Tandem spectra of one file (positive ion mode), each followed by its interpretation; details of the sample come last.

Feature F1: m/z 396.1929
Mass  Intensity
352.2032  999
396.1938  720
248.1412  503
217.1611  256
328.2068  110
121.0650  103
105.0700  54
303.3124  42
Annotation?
Ion formula C25H27NNaO2+; adduct and structure open. Another ion of the same compound would help confirm this. Observed at 232 s.

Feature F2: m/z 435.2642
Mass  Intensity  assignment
435.2644  999  C27H35N2O3+ (precursor)
137.1073  931  C8H13N2+
179.1543  895  C11H19N2+
121.0650  802  C8H9O+
93.0702  91  C7H9+
303.3322  48
Identity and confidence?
Tentative composition C27H35N2O3+. Confidence 0.84. Observed at 236 s.

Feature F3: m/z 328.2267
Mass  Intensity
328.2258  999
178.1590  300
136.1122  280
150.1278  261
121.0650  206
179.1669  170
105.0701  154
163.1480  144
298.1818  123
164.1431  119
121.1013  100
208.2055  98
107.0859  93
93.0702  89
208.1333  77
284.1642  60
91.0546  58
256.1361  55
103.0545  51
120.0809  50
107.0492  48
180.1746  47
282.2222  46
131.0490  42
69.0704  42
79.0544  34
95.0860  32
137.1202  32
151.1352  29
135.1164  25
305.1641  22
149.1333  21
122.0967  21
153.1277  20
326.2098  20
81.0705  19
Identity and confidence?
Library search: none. Formula candidates: C21H30NO2+, score 0.86. If right, neutral C21H29NO2, [M+H]+. Assuming C21H30NO2+: assigned ions: 298.1818 C19H24NO2+, 282.2222 C20H28N+, 208.1333 C12H18NO2+, 180.1746 C12H22N+, 178.1590 C12H20N+, 164.1431 C11H18N+, 163.1480 C12H19+, 153.1277 C10H17O+, 150.1278 C10H16N+, 149.1333 C11H17+, 136.1122 C9H14N+, 135.1164 C10H15+, 131.0490 C9H7O+, 122.0967 C8H12N+, 121.1013 C9H13+, 121.0650 C8H9O+, 120.0809 C8H10N+, 107.0859 C8H11+, 107.0492 C7H7O+, 105.0701 C8H9+, 103.0545 C8H7+, 95.0860 C7H11+, 93.0702 C7H9+, 91.0546 C7H7+, 81.0705 C6H9+, 79.0544 C6H7+, 69.0704 C5H9+. Precursor loses CH2O2 to 282.2222. Observed at 232 s.

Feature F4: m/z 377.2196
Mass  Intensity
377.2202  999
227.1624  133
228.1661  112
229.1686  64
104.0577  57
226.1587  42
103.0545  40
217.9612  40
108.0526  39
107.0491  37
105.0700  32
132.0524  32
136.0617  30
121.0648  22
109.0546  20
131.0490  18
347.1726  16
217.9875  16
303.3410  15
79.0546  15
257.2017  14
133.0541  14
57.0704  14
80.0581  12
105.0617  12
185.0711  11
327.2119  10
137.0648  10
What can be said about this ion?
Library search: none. No formula scored well. Low-mass fragments fit 136.0617 C5H6N5+, 121.0648 C8H9O+, 107.0491 C7H7O+, 105.0700 C8H9+, 103.0545 C8H7+, 79.0546 C6H7+, 57.0704 C4H9+. Commonly read as 136.0617 (protonated adenine), though other structures fit. Observed at 232 s.

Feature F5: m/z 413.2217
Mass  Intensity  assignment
226.1590  999  C16H20N+ (loss of C11H9NO2)
146.0600  327  C9H8NO+
188.0707  255  C11H10NO2+
413.2221  151  C27H29N2O2+ (precursor)
144.0806  71  C10H10N+
118.0656  42  C8H8N+
Best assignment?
Ion C27H29N2O2+, likely [M+H]+ of C27H28N2O2; structure open. Confidence 0.71. Observed at 228 s.
Candidates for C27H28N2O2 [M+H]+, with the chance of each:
O=C(O)C(Cc1c[nH]c2ccccc12)NCCCC(c1ccccc1)c1ccccc1 (in silico), p=0.16
something else, p=0.84

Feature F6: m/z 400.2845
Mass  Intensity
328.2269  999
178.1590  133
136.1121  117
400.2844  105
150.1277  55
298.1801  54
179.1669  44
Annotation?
Ion formula C25H38NO3+; adduct and structure open. Observed at 237 s.

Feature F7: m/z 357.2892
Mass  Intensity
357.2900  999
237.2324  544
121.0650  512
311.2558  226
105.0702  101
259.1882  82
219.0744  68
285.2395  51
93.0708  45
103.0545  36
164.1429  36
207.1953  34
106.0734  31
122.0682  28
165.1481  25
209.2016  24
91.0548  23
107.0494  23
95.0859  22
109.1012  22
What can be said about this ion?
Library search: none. No formula scored well. Low-mass fragments fit 121.0650 C8H9O+, 105.0702 C8H9+, 103.0545 C8H7+. Observed at 236 s.

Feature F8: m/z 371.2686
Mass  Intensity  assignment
371.2694  999  C23H35N2O2+ (precursor)
182.1911  216  C12H24N+ (loss of C11H11NO2)
223.2168  200  C14H27N2+ (loss of C9H8O2)
121.0649  166  C8H9O+
236.2007  153  C15H26NO+ (loss of C8H9NO)
138.1274  133  C9H16N+
180.1752  128  C12H22N+ (loss of C11H13NO2)
105.0702  114  C8H9+
84.0814  83  C5H10N+
69.0704  59  C5H9+
136.0621  47
103.0544  44  C8H7+
190.1229  43  C12H16NO+ (loss of C11H19NO)
303.3296  43
107.0491  42  C7H7O+
122.0686  40
250.2162  37  C16H28NO+ (loss of C7H7NO)
212.1441  36  C15H18N+ (loss of C8H17NO2)
55.0549  36  C4H7+
97.1016  35  C7H13+
131.0490  32  C9H7O+
78.9561  31
353.2990  30
199.1387  28
Annotation?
Tentative composition C23H35N2O2+. A better scan would help confirm this. Confidence 0.65. Observed at 237 s.

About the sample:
Sample origin: Staphylococcus
Mass spectrometer: Q Exactive HF
Preparation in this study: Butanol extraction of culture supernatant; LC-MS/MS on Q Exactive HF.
Medium: BHI
Dataset: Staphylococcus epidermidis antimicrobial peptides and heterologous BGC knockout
